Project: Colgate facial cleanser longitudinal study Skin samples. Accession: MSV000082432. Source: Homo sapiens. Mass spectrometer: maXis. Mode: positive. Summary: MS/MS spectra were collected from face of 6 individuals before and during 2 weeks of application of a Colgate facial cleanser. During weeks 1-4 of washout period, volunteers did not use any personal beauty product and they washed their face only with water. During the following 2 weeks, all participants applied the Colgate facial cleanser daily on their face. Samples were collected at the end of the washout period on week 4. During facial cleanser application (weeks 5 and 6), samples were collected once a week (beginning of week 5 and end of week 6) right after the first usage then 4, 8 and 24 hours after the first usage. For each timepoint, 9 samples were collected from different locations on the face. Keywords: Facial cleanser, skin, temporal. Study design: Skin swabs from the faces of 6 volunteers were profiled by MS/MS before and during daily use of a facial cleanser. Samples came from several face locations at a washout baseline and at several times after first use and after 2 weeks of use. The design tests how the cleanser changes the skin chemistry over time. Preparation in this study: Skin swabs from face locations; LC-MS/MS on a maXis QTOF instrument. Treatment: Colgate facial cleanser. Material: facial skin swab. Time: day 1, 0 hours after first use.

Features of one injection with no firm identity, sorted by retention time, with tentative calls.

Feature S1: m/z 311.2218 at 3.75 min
(99.040 18), (143.106 32) (C8H15O2+), (157.101 15) (C12H13+), (163.140 14), (187.156 15), (193.160 14), (197.131 22) (C15H17+), (211.177 28), (267.153 17), (273.186 14), (275.202 29) (C18H27O2+ loss of 2 H2O), (293.209 100) (C18H29O3+ loss of H2O), (294.217 16), (311.223 53) (C18H31O4+ precursor)
Result: Likely formula C18H30O4 ([M+H]+, ion C18H31O4+). (p = 0.76)

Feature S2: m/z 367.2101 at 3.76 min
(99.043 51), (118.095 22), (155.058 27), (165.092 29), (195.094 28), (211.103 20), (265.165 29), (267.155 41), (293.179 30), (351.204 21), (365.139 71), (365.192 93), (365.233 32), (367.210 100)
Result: Tentative composition C18H32NaO6+. A better scan would help confirm this. Some main peaks are unassigned, so the spectrum may be mixed.

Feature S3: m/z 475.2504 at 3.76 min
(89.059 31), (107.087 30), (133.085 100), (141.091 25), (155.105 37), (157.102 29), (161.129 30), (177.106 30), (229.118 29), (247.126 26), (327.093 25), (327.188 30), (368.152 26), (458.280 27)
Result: Tentative composition C21H40NaO10+. This ion alone may not settle the call.

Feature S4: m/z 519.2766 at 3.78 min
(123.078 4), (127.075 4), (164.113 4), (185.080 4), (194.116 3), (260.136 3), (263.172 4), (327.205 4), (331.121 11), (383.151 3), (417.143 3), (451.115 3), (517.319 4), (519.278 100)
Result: Tentative composition C25H43O11+. A better scan would help confirm this.

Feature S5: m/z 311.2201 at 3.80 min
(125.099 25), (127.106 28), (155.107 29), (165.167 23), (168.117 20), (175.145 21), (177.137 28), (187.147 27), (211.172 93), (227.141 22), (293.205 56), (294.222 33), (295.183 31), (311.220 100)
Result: Composition C18H31O4+; not identified further. A better scan would help confirm this. Some main peaks are unassigned, so the spectrum may be mixed.

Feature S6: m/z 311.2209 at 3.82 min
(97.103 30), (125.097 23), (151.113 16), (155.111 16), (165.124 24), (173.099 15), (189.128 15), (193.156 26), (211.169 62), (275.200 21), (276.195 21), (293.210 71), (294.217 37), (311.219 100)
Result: Likely formula C18H30O4 ([M+H]+, ion C18H31O4+).

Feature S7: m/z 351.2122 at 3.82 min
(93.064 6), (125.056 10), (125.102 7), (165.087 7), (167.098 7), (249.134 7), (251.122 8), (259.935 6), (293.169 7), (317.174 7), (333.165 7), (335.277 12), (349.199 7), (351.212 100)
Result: Tentative composition C18H32NaO5+. This ion alone may not settle the call.

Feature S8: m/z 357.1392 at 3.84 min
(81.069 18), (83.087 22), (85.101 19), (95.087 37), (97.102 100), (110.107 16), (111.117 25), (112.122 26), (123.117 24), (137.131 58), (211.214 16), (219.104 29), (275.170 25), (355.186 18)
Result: Small ions: 123.117 C9H15+, 111.117 C8H15+, 97.102 C7H13+, 85.101 C6H13+.

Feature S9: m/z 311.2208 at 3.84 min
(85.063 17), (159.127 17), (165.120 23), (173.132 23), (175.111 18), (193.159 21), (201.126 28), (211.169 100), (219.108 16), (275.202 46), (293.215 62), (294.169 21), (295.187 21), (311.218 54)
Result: Unknown.

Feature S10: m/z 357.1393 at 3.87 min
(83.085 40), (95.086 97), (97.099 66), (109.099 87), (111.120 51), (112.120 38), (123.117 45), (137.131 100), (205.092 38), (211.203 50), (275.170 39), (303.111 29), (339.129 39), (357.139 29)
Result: Tentative composition C14H29O6S2+. Some main peaks are unassigned, so the spectrum may be mixed.

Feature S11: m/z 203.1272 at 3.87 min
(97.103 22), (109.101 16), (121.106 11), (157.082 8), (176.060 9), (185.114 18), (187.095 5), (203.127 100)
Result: Tentative composition C10H19O4+.

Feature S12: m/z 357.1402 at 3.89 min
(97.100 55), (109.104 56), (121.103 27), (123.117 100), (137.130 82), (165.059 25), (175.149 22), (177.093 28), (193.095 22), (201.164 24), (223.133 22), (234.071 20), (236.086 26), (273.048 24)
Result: Small ions: 123.117 C9H15+.

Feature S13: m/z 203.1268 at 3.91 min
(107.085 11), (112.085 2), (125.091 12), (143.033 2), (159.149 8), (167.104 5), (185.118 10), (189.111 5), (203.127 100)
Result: Tentative composition C10H19O4+.

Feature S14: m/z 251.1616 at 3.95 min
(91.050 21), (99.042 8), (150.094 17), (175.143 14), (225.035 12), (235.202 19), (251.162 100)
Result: Tentative composition C13H24NaO3+. A better scan would help confirm this.

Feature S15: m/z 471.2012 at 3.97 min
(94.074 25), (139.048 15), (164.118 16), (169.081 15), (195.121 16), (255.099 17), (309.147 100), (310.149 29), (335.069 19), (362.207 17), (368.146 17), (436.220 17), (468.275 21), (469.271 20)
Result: Tentative composition C26H31O8+. A better scan would help confirm this. Some main peaks are unassigned, so the spectrum may be mixed.

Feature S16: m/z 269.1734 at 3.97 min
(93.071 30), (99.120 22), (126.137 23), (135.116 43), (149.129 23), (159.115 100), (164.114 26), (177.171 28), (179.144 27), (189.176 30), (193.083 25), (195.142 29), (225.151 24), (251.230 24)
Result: Small ions: 135.116 C10H15+, 93.071 C7H9+.

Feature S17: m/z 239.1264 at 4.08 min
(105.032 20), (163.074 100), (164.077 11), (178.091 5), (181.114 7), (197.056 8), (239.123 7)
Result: Composition C13H19O4+; not identified further. A better scan would help confirm this. Some main peaks are unassigned, so the spectrum may be mixed.

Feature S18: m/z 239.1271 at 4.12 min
(95.084 4), (99.080 3), (105.032 19), (117.092 12) (C6H13O2+), (163.075 100) (C10H11O2+ loss of C3H8O2), (164.076 16), (177.090 3), (207.912 2), (239.126 8) (C13H19O4+ precursor)
Result: Likely formula C13H18O4 ([M+H]+, ion C13H19O4+). Class: Benzene and substituted derivatives. A better scan would help confirm this. (p = 0.91).
Structure candidates for C13H18O4 [M+H]+, most likely first: 1-(2-hydroxypropoxy)propan-2-yl benzoate, CC(O)COCC(C)OC(=O)c1ccccc1 (17%); 1-(1-hydroxypropan-2-yloxy)propan-2-yl benzoate, CC(CO)OCC(C)OC(=O)c1ccccc1 (8%); 2-(2-hydroxypropoxy)propyl benzoate, CC(O)COC(C)COC(=O)c1ccccc1 (8%); 3-(3-hydroxypropoxy)propyl benzoate, O=C(OCCCOCCCO)c1ccccc1 (5%); 2-(1-hydroxypropan-2-yloxy)propyl benzoate, CC(CO)OC(C)COC(=O)c1ccccc1 (4%); not listed (58%)

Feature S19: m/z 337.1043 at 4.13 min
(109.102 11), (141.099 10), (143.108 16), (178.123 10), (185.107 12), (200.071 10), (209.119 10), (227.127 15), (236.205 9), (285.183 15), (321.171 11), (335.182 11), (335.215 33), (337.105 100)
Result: Composition C18H18NaO5+; not identified further. This ion alone may not settle the call.

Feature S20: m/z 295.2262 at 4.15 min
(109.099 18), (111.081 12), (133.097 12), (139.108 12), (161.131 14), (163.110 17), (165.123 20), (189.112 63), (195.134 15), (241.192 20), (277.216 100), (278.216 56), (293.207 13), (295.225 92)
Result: Composition C18H31O3+; not identified further.

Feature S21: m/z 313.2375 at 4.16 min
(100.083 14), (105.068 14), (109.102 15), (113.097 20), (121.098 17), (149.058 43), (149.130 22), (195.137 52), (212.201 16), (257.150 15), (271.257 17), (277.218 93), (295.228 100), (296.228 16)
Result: Likely formula C18H32O4 ([M+H]+, ion C18H33O4+). Some main peaks are unassigned, so the spectrum may be mixed.

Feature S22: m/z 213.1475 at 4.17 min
(95.085 26) (C7H11+), (99.044 15) (C5H7O2+), (99.081 13) (C6H11O+), (107.086 15) (C8H11+), (122.105 17), (144.088 11), (149.097 14), (149.132 26) (C11H17+ loss of CH2O2 + H2O), (150.134 15), (159.111 16), (167.073 14), (177.170 16), (195.137 100) (C12H19O2+ loss of H2O), (196.143 20)
Result: Likely formula C12H20O3 ([M+H]+, ion C12H21O3+). (p = 0.88)

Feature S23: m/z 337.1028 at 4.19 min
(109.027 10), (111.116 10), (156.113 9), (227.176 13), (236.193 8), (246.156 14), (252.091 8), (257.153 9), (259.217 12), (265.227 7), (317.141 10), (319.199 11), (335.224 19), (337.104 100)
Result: Composition C18H18NaO5+; not identified further. This ion alone may not settle the call.

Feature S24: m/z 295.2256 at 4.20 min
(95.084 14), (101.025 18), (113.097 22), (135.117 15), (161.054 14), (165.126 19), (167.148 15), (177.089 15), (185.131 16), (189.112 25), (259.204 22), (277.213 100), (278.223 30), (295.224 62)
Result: Likely formula C18H30O3 ([M+H]+, ion C18H31O3+).

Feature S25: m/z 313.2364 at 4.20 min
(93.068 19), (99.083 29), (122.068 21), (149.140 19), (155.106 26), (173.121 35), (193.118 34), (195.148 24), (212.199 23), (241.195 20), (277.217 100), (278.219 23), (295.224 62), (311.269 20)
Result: Likely formula C18H32O4 ([M+H]+, ion C18H33O4+). Some main peaks are unassigned, so the spectrum may be mixed.

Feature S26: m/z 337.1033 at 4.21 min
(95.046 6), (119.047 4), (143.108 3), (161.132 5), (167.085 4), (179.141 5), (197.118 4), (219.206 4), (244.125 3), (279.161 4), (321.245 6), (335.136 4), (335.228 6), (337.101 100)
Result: Tentative composition C18H18NaO5+. This ion alone may not settle the call.

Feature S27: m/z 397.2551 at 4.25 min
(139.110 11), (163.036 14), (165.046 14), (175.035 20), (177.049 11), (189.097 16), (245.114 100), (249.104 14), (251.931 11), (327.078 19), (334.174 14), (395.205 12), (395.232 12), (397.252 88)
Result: Tentative composition C20H38NaO6+. This ion alone may not settle the call.

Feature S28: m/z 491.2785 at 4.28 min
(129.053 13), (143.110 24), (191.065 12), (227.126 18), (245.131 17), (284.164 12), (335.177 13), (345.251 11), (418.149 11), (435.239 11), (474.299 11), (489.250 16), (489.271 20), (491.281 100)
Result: Tentative composition C22H44NaO10+. This ion alone may not settle the call.

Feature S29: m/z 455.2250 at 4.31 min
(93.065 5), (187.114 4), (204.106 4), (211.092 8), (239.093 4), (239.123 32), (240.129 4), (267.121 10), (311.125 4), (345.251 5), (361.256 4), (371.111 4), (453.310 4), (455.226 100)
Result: Tentative composition C21H36NaO9+. This ion alone may not settle the call.
